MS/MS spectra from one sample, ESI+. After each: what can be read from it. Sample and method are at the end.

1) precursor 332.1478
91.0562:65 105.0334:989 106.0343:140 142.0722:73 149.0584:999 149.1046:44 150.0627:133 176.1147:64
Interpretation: Diethylene glycol dibenzoate, O=C(OCCOCCOC(=O)c1ccccc1)c1ccccc1; C18H18O5, [M+NH4]+. No standard was run. Likely class: Benzene and substituted derivatives. This scan alone may not settle the call. RT 744 s.
Assigned peaks: 105.0334 C7H5O+ benzoyl | 149.0584 C9H9O2+ (*CCOC(=O)c1ccccc1)
Possible structures for C18H18O5 [M+NH4]+ (probability): Diethylene glycol dibenzoate, O=C(OCCOCCOC(=O)c1ccccc1)c1ccccc1, p=91% | something else, p=9%

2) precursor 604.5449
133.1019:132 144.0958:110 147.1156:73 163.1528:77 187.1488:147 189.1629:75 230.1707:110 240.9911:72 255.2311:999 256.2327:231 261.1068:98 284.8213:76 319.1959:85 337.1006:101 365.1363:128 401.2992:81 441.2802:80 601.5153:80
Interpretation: Small ions: 147.1156 C11H15+. RT 752 s.

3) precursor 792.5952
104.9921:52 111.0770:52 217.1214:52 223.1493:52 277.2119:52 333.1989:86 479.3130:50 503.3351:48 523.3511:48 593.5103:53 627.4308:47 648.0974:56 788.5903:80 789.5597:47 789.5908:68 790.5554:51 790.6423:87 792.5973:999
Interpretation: The ion is C44H83NNaO9+. Another ion of the same compound would help confirm this. RT 713 s.

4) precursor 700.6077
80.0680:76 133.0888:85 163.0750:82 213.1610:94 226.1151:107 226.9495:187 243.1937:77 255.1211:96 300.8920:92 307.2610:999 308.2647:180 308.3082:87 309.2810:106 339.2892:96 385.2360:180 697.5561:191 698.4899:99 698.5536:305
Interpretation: Ion formula probably C41H82NO7+. RT 771 s.

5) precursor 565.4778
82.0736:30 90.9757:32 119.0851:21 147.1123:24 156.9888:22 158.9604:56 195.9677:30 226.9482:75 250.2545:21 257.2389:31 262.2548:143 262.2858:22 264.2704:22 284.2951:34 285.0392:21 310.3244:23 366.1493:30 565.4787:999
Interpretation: Ion formula probably C33H66NaO5+. Another ion of the same compound would help confirm this. RT 785 s.

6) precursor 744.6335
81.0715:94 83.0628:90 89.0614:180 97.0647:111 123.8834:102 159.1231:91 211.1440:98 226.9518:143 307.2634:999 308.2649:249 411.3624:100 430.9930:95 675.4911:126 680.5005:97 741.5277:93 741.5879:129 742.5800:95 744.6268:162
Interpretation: Small ions: 159.1231 C6H15N4O+, 97.0647 C6H9O+. RT 765 s.

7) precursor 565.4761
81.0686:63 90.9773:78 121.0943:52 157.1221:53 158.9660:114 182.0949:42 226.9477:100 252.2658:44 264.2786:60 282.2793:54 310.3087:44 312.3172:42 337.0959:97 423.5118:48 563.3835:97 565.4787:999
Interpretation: Ion formula probably C33H66NaO5+. Another ion of the same compound would help confirm this. RT 767 s.

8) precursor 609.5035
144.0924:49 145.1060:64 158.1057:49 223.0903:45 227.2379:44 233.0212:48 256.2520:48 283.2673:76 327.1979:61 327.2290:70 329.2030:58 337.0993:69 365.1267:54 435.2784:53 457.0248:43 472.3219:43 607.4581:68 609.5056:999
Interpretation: Ion formula probably C37H69O6+. This scan alone may not settle the call. RT 759 s.

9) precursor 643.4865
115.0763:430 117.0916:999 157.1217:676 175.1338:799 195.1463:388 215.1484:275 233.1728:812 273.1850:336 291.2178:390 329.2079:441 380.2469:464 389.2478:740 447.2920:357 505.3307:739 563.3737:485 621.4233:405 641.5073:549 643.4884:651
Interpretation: No annotation. RT 714 s.

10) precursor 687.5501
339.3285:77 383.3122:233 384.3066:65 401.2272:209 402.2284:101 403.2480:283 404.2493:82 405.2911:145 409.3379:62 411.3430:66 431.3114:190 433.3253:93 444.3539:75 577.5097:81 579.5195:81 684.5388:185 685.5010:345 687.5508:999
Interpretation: Ion formula probably C41H76NaO6+. Another ion of the same compound would help confirm this. RT 711 s.

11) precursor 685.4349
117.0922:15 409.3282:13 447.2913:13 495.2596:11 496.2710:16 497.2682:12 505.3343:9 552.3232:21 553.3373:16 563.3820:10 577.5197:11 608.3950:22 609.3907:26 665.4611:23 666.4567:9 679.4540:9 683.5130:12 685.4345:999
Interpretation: Ion formula probably C42H63NaO4P+. Another ion of the same compound would help confirm this. RT 757 s.

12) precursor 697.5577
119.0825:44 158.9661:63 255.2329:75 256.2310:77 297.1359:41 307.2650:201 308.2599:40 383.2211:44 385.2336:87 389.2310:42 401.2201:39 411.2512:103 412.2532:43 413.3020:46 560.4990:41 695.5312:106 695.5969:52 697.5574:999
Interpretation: No confident match or formula. RT 764 s.

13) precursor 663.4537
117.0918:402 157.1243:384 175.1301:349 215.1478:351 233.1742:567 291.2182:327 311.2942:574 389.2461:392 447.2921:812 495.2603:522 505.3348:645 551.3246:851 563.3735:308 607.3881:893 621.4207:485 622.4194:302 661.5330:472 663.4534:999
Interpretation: The ion is C42H64O4P+. This scan alone may not settle the call. RT 756 s.

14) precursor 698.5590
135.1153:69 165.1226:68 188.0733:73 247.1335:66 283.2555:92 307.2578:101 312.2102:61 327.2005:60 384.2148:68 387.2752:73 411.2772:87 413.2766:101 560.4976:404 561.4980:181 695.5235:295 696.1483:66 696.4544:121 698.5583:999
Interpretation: Small ions: 165.1226 C6H17N2O3+. RT 749 s.

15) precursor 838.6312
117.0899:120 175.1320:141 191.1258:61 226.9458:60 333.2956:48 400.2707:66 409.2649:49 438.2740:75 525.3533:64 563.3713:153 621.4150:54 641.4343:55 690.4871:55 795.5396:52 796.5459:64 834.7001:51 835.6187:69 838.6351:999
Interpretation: Ion formula probably C46H89NNaO10+. Another ion of the same compound would help confirm this. RT 767 s.

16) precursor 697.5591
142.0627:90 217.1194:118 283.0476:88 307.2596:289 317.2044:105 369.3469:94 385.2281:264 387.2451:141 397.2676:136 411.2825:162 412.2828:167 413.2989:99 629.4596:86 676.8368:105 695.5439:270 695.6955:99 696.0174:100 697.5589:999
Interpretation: No confident match or formula. RT 766 s.

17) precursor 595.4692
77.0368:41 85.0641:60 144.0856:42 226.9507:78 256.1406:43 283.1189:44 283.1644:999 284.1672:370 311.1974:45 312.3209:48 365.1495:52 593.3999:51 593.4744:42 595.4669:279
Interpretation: Ion formula probably C39H63O4+. This scan alone may not settle the call. Some main peaks are unassigned, so the spectrum may be mixed. RT 774 s.

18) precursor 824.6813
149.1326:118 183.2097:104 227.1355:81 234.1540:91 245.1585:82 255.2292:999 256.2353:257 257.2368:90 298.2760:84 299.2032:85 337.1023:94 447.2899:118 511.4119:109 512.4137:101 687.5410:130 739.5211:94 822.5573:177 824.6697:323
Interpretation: Small ions: 149.1326 C11H17+. RT 717 s.

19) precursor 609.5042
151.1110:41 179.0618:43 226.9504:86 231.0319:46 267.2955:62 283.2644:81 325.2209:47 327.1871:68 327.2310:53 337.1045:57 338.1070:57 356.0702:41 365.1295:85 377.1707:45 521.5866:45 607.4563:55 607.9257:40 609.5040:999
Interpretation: Ion formula probably C37H69O6+. This scan alone may not settle the call. RT 758 s.

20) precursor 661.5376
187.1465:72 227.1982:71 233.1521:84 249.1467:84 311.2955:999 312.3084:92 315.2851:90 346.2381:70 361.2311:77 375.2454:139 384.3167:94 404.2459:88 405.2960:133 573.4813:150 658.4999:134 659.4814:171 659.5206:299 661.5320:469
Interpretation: Ion formula probably C41H73O6+. This scan alone may not settle the call. RT 710 s.

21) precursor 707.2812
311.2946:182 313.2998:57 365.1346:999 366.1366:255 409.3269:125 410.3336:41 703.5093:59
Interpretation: Ion formula probably C40H44NaO10+. RT 710 s.
Assigned peaks: 365.1346 C20H22NaO5+

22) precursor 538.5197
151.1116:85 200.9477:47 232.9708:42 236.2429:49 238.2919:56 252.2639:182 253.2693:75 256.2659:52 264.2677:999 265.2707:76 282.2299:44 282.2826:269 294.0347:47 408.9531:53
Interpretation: [M+H]+ of Cer 34:1;O2, C34H67NO3. This scan alone may not settle the call. RT 746 s.
Assigned peaks: 151.1116 C10H15O+ | 264.2677 C18H34N+

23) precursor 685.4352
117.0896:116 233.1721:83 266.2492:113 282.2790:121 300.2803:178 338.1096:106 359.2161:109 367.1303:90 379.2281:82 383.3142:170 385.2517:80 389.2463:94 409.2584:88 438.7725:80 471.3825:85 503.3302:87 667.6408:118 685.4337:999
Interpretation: Ion formula probably C42H63NaO4P+. Another ion of the same compound would help confirm this. RT 753 s.

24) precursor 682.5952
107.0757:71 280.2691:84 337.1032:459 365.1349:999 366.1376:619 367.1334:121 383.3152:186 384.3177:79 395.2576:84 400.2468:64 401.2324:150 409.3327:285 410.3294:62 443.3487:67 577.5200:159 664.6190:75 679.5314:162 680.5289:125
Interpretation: Ion formula probably C41H80NO6+. RT 710 s.

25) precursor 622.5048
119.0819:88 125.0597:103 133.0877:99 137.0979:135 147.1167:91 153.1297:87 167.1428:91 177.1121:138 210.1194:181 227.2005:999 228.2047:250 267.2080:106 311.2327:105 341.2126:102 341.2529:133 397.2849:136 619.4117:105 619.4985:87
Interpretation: Ion formula probably C37H68NO6+. This scan alone may not settle the call. RT 714 s.

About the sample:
Organism: Homo sapiens
Instrument: maXis
Study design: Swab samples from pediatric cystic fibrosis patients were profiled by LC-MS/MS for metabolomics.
Method: maXis LC-MS/MS
Clinical group: pediatric cystic fibrosis
Dataset: Pediatric CF samples
Repository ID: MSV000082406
